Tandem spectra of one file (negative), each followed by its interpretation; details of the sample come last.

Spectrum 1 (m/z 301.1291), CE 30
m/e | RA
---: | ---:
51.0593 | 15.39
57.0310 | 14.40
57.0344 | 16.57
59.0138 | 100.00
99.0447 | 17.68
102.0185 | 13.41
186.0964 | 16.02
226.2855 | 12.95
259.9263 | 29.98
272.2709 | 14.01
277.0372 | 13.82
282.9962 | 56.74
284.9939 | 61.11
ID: Ion formula probably C14H21O7-. A better scan would help confirm this. The spectrum may be mixed. Retention time: 1.0 min.

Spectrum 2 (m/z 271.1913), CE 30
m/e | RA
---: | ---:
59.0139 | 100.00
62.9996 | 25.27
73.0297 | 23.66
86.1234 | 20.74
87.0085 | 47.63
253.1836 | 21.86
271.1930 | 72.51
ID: Ion formula probably C15H27O4-. The spectrum may be mixed. Retention time: 1.0 min.
Peaks:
  m/z 59.0139 C2H3O2-
  m/z 73.0297 C3H5O2-
  m/z 87.0085 C3H3O3-
  m/z 271.1930 precursor

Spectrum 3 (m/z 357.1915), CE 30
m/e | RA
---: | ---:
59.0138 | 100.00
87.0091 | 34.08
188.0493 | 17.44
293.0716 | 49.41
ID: Ion formula probably C18H29O7-. The spectrum may be mixed. Retention time: 1.0 min.
Peaks:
  m/z 59.0138 C2H3O2-
  m/z 87.0091 C3H3O3-

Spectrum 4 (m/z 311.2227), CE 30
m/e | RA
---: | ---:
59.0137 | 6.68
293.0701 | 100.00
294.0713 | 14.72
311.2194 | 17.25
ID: Ion formula probably C18H31O4-. Another ion of the same compound would help confirm this. Much of the strong signal is not assigned to this ion. The spectrum may be mixed. Retention time: 1.0 min.

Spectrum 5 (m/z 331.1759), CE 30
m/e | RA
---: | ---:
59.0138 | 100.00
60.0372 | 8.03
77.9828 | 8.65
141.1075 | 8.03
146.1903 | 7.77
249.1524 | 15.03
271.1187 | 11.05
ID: Ion formula C16H27O7-; adduct and structure open. A better scan would help confirm this. The spectrum may be mixed. Retention time: 1.0 min.
Peaks:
  m/z 59.0138 C2H3O2-
  m/z 271.1187 C13H19O6- loss of C3H8O

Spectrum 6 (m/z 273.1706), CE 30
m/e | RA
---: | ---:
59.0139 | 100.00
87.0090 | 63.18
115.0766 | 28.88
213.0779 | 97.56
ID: Ion C14H25O5-, likely [M+HCOO]- of C13H24O3; structure open. The spectrum may be mixed. Retention time: 1.0 min.
Peaks:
  m/z 59.0139 C2H3O2-
  m/z 87.0090 C3H3O3-
  m/z 115.0766 C6H11O2-

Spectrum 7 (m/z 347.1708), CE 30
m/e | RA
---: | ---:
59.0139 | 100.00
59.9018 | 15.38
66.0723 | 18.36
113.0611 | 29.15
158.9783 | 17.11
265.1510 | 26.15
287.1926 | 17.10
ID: Ion formula probably C16H27O8-. The spectrum may be mixed. Retention time: 1.0 min.
Peaks:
  m/z 59.0139 C2H3O2-
  m/z 113.0611 C6H9O2-

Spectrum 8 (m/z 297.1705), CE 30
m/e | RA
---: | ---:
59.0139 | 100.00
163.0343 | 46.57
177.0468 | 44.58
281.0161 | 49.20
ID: Ion formula C16H25O5-; adduct and structure open. A better scan would help confirm this. The spectrum may be mixed. Retention time: 1.0 min.

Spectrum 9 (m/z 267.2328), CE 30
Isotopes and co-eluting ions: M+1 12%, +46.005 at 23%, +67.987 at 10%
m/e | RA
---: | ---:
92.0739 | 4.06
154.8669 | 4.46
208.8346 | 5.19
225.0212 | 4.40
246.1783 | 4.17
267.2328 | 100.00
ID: Ion formula probably C17H31O2-. A better scan would help confirm this. Retention time: 1.0 min.

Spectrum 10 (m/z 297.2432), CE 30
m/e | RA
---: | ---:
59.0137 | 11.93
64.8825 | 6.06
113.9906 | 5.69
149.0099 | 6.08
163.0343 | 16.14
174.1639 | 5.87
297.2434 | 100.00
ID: Ion formula probably C18H33O3-. The spectrum may be mixed. Retention time: 1.0 min.

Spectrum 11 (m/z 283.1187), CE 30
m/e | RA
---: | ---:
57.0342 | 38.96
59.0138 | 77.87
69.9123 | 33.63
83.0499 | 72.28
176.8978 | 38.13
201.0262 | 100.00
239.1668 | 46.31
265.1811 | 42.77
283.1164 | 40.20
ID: Ion formula probably C14H19O6-. Another ion of the same compound would help confirm this. The spectrum may be mixed. Retention time: 1.0 min.

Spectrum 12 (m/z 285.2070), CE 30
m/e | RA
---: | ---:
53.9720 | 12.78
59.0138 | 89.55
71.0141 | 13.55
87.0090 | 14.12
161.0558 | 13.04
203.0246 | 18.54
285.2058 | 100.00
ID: Ion formula probably C16H29O4-. The spectrum may be mixed. Retention time: 1.0 min.
Peaks:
  m/z 59.0138 C2H3O2-
  m/z 71.0141 C3H3O2-
  m/z 87.0090 C3H3O3-
  m/z 285.2058 precursor

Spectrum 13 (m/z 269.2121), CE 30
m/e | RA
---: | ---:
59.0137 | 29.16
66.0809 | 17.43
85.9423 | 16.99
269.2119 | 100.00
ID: Ion formula probably C16H29O3-. The spectrum may be mixed. Retention time: 1.0 min.

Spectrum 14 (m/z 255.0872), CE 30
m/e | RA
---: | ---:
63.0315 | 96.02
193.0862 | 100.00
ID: Ion formula probably C12H15O6-. A better scan would help confirm this. The spectrum may be mixed. Retention time: 1.0 min.
Peaks:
  m/z 193.0862 C11H13O3- loss of CH2O3

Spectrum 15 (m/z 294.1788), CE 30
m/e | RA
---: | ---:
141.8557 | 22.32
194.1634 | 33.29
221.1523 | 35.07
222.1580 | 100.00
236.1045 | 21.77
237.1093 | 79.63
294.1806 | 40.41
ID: Ion formula C17H25O4-; adduct and structure open. The selected precursor is its M+1 isotope peak. The spectrum may be mixed. Retention time: 1.0 min.

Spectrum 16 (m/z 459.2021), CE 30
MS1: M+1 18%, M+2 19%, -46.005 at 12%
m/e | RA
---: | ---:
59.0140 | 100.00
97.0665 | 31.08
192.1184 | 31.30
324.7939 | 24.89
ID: Ion formula probably C25H31O8-. Retention time: 1.0 min.
Peaks:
  m/z 59.0140 C2H3O2-
  m/z 97.0665 C6H9O-

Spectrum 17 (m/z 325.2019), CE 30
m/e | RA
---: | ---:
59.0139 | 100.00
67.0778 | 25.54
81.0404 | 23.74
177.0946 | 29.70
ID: Ion formula probably C18H29O5-. The spectrum may be mixed. Retention time: 1.0 min.
Peaks:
  m/z 59.0139 C2H3O2-

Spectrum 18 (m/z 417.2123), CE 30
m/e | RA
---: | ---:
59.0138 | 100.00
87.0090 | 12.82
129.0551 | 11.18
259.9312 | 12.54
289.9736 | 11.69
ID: Ion formula probably C20H33O9-. The spectrum may be mixed. Retention time: 1.0 min.
Peaks:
  m/z 59.0138 C2H3O2-
  m/z 87.0090 C3H3O3-
  m/z 129.0551 C6H9O3-

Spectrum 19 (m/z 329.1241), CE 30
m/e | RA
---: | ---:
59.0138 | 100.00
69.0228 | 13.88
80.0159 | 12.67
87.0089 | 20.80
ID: Ion formula C15H21O8-; adduct and structure open. A better scan would help confirm this. The spectrum may be mixed. Retention time: 1.0 min.
Peaks:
  m/z 59.0138 C2H3O2-
  m/z 87.0089 C3H3O3-

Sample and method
Acquired on: Thermo Orbitrap ID-X Tribrid
Preparation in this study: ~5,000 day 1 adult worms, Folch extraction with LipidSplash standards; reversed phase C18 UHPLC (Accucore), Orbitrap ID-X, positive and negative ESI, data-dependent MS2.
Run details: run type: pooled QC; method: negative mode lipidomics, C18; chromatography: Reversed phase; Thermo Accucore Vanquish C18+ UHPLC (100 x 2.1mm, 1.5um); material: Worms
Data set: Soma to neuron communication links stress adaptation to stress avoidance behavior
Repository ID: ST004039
